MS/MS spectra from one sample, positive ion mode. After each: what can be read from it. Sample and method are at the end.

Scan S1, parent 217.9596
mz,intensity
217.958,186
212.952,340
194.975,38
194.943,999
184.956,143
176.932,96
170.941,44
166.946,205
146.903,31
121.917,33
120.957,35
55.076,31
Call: Likely inorganic or metal-containing ion. RT = 173 s

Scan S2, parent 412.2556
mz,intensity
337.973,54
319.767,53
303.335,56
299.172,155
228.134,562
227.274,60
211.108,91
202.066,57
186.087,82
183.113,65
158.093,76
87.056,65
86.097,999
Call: Best ion formula, uncertain: C19H34N5O5+. RT = 162 s.
Fragment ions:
- m/z 86.097 C5H12N+
- m/z 87.056 C3H7N2O+
- m/z 158.093 C6H12N3O2+
- m/z 183.113 C9H15N2O2+
- m/z 186.087 C7H12N3O3+
- m/z 202.066 C15H8N+
- m/z 211.108 C10H15N2O3+
- m/z 228.134 C10H18N3O3+ (loss of C9H16N2O2)
- m/z 299.172 C13H23N4O4+ (loss of C6H11NO)

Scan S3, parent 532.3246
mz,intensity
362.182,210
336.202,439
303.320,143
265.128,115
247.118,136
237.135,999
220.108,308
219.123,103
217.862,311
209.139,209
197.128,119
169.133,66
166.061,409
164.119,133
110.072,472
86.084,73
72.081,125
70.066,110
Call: Low-mass fragments fit 164.119 C9H14N3+, 110.072 C5H8N3+, 72.081 C4H10N+. Often a marker: 110.072 (histidine immonium); isomers are possible. Formula: undetermined. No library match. RT = 160 s

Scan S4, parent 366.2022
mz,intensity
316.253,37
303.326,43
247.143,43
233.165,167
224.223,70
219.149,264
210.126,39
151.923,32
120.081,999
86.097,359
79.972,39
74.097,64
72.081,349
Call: C18H28N3O5+; most likely C18H27N3O5 as [M+H]+. No structure assigned. Class: Polypeptides. RT = 147 s.
Fragment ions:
- m/z 72.081 C4H10N+
- m/z 74.097 C4H12N+
- m/z 86.097 C5H12N+
- m/z 120.081 C8H10N+
- m/z 219.149 C13H19N2O+ (loss of C5H9NO4)
- m/z 233.165 C14H21N2O+ (loss of C4H7NO4)
Structure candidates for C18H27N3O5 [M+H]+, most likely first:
- Val-Phe-Thr, CC(C)C(N)C(=O)NC(Cc1ccccc1)C(=O)NC(C(=O)O)C(C)O 0.30
- Phe-Val-Thr, CC(C)C(NC(=O)C(N)Cc1ccccc1)C(=O)NC(C(=O)O)C(C)O 0.03
- none of these 0.67

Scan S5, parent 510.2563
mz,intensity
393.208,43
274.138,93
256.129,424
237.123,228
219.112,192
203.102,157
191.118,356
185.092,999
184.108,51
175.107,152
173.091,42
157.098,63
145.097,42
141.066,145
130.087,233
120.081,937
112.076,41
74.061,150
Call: Low-mass fragments fit 157.098 C7H13N2O2+, 141.066 C6H9N2O2+, 130.087 C6H12NO2+, 120.081 C8H10N+, 74.061 C3H8NO+. Often a marker: 120.081 (phenylalanine immonium); isomers are possible. Formula: undetermined. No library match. RT = 170 s

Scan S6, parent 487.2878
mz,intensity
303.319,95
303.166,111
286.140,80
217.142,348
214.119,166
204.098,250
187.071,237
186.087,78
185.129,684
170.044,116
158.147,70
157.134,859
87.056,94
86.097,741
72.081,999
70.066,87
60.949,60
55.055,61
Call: C21H39N6O7+; most likely C21H38N6O7 as [M+H]+. No structure assigned. RT = 160 s.
Fragment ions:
- m/z 55.055 C4H7+
- m/z 70.066 C4H8N+
- m/z 72.081 C4H10N+
- m/z 86.097 C5H12N+
- m/z 87.056 C3H7N2O+
- m/z 157.134 C8H17N2O+
- m/z 185.129 C9H17N2O2+
- m/z 186.087 C7H12N3O3+
- m/z 187.071 C7H11N2O4+
- m/z 204.098 C7H14N3O4+
- m/z 214.119 C9H16N3O3+
- m/z 286.140 C12H20N3O5+
- m/z 303.166 C12H23N4O5+ (loss of C9H16N2O2)

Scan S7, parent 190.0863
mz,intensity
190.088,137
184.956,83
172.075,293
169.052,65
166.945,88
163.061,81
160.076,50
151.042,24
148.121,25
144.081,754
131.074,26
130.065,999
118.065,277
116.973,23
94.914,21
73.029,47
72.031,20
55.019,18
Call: C11H12NO2+; most likely C11H11NO2 as [M+H]+. No structure assigned. Class: Indoles and derivatives. RT = 156 s.
Fragment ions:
- m/z 73.029 C3H5O2+ (loss of C8H7N)
- m/z 118.065 C8H8N+ (loss of C3H4O2)
- m/z 130.065 C9H8N+ (loss of C2H4O2)
- m/z 144.081 C10H10N+ (loss of CH2O2)
- m/z 160.076 C10H10NO+ (loss of CH2O)
- m/z 172.075 C11H10NO+ (loss of H2O)
- m/z 190.088 C11H12NO2+ precursor
Structure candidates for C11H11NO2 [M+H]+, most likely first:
- 2-hydroxy-3-(1H-indol-3-yl)propanal, O=CC(O)Cc1c[nH]c2ccccc12 0.25
- 2-hydroxy-3-(1H-indol-2-yl)propanal, O=CC(O)Cc1cc2ccccc2[nH]1 0.05
- none of these 0.70

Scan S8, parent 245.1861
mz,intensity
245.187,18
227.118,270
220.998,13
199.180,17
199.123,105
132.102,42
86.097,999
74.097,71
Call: Tentatively Leucylleucine, CC(C)CC(N)C(=O)NC(CC(C)C)C(=O)O or a related isomer (C12H24N2O3, [M+H]+). Class: Carboxylic acids and derivatives. RT = 161 s.
Fragment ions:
- m/z 74.097 C4H12N+ (loss of C8H13NO3)
- m/z 86.097 C5H12N+ (loss of C7H13NO3)
- m/z 132.102 C6H14NO2+ (loss of C6H11NO)
- m/z 245.187 C12H25N2O3+ precursor
Structure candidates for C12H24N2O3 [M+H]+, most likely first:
- Leucylleucine, CC(C)CC(N)C(=O)NC(CC(C)C)C(=O)O 0.33
- H-Leu-Ile-OH, CCC(C)C(NC(=O)C(N)CC(C)C)C(=O)O 0.09
- none of these 0.58

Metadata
Organism: Mastigocladus laminosus SAG 4.840
MS platform: Q Exactive HF
Extract: solid phase extraction
Setting: shaking flask culture
Material: culture supernatant
Project: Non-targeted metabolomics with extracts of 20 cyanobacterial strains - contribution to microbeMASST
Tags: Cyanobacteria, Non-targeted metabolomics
